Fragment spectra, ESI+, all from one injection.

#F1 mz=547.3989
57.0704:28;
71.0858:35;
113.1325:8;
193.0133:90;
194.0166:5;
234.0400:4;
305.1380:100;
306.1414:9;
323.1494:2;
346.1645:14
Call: C33H55O6+; most likely C33H54O6 as [M+H]+. No structure assigned. Confidence 1.00. Observed at 3.8 min.
Chance of each structure for C33H54O6 [M+H]+: 30% Tris(2-ethylhexyl)trimellitate, CCCCC(CC)COC(=O)c1ccc(C(=O)OCC(CC)CCCC)c(C(=O)OCC(CC)CCCC)c1 | 12% tris(6-methylheptyl) benzene-1,2,4-tricarboxylate, CC(C)CCCCCOC(=O)c1ccc(C(=O)OCCCCCC(C)C)c(C(=O)OCCCCCC(C)C)c1 | 11% trioctyl benzene-1,2,4-tricarboxylate, CCCCCCCCOC(=O)c1ccc(C(=O)OCCCCCCCC)c(C(=O)OCCCCCCCC)c1 | 4% tris(2-ethylhexyl) benzene-1,2,3-tricarboxylate, CCCCC(CC)COC(=O)c1cccc(C(=O)OCC(CC)CCCC)c1C(=O)OCC(CC)CCCC | 4% tris(6-methylheptyl) benzene-1,2,3-tricarboxylate, CC(C)CCCCCOC(=O)c1cccc(C(=O)OCCCCCC(C)C)c1C(=O)OCCCCCC(C)C | 39% something else
Annotated peaks: 305.1380 = C17H21O5+ | 193.0133 = C9H5O5+ | 113.1325 = C8H17+ | 71.0858 = C5H11+ | 57.0704 = C4H9+

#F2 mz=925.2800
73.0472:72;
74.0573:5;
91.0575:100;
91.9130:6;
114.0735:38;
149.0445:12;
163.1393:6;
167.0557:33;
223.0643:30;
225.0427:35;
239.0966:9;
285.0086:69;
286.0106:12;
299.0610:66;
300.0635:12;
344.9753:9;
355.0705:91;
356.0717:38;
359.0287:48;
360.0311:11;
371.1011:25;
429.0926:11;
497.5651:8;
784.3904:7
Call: Likely siloxane background ion. Confidence 0.95. Observed at 3.8 min.

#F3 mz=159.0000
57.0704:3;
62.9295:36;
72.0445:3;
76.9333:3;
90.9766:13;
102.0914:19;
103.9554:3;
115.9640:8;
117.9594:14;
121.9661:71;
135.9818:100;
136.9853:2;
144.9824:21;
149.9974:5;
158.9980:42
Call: Likely inorganic or metal-containing ion. Confidence 0.80. Observed at 3.9 min.

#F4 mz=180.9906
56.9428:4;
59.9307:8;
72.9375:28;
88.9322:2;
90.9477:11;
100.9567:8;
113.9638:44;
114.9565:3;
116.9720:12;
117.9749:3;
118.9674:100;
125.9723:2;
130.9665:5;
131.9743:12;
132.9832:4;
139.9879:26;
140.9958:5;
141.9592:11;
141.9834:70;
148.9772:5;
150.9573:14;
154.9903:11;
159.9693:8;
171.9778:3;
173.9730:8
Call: Likely inorganic or metal-containing ion. Confidence 0.80. Observed at 4.0 min.

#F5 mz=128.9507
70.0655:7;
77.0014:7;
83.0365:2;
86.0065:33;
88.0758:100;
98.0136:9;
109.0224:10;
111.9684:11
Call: No confident match or formula. Observed at 4.0 min.

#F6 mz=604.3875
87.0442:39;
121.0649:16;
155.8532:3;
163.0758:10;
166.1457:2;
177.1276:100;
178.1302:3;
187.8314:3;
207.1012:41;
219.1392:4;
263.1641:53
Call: Likely Cc1cc(CCC(=O)OCCOCCOCCOC(=O)CCc2cc(C)c(O)c(C(C)(C)C)c2)cc(C(C)(C)C)c1O (C34H50O8, [M+NH4]+). Likely class: Benzene and substituted derivatives. Confidence 0.85. Observed at 4.1 min.
Chance of each structure for C34H50O8 [M+NH4]+: 85% Cc1cc(CCC(=O)OCCOCCOCCOC(=O)CCc2cc(C)c(O)c(C(C)(C)C)c2)cc(C(C)(C)C)c1O | 15% something else
Annotated peaks: 263.1641 = C16H23O3+ from *CCOC(=O)CCc1cc(C)c(O)c(C(C)(C)C)c1 | 207.1012 = C12H15O3+ | 177.1276 = C12H17O+ from *Cc1cc(C)c(O)c(C(C)(C)C)c1 | 163.0758 = C10H11O2+ | 121.0649 = C8H9O+ | 87.0442 = C4H7O2+

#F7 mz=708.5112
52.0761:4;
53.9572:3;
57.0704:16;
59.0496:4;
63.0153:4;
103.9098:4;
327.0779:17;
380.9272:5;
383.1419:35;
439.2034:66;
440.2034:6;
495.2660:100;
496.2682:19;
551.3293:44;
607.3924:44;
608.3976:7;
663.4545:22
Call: Neutral losses: C2H7N to 663.4545. Observed at 4.2 min.

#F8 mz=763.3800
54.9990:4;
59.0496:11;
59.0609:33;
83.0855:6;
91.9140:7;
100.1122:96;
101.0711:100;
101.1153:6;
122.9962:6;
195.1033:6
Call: Ion formula probably C43H51N6O7+. Confidence 0.51. Observed at 4.2 min.
Annotated peaks: 101.0711 = C4H9N2O+ | 100.1122 = C6H14N+ | 83.0855 = C6H11+ | 59.0609 = C2H7N2+ | 59.0496 = C3H7O+

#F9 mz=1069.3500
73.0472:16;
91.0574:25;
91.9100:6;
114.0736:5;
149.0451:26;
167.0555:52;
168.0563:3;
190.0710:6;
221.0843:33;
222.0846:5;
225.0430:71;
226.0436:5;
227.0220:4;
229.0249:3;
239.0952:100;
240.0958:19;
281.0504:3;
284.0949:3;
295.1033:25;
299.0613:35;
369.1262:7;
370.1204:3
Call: Likely siloxane background ion. Confidence 0.95. Observed at 4.2 min.

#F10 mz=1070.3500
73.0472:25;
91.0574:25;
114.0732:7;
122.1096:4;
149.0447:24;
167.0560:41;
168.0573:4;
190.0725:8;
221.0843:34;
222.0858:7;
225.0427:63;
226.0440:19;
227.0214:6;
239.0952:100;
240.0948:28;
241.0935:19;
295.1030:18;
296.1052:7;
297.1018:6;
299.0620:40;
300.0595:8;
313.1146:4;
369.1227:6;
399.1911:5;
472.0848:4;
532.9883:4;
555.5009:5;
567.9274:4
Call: Likely siloxane background ion. Confidence 0.95. Observed at 4.2 min.

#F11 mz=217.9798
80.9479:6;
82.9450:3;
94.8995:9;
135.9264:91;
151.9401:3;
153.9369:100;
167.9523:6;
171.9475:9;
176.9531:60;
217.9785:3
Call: Likely inorganic or metal-containing ion. Confidence 0.80. Observed at 4.3 min.

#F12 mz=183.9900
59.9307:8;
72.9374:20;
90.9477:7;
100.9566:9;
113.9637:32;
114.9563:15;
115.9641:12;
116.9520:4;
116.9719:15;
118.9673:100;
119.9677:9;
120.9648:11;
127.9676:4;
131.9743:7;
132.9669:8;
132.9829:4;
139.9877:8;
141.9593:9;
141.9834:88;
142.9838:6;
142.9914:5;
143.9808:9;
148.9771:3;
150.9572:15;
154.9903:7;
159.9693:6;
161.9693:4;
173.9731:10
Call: Likely inorganic or metal-containing ion. Confidence 0.80. Observed at 4.4 min.

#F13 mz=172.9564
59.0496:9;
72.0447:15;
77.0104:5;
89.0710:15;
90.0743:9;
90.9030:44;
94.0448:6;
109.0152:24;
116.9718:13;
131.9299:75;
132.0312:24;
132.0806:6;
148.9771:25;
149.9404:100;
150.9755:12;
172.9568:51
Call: Likely inorganic or metal-containing ion. Confidence 0.80. Observed at 4.4 min.

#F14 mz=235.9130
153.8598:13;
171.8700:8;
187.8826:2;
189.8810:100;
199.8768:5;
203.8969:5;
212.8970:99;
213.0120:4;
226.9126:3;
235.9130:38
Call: Likely inorganic or metal-containing ion. Confidence 0.80. Observed at 4.4 min.

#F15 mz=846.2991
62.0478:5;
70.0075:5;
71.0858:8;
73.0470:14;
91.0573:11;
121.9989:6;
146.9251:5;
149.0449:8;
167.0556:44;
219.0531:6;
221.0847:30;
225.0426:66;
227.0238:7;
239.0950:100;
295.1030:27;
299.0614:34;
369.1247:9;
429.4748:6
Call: Likely siloxane background ion. Confidence 0.95. Observed at 4.4 min.

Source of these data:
MS platform: Q Exactive
Sample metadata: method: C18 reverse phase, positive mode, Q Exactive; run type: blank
Dataset: ONR Primary - plasma
Repository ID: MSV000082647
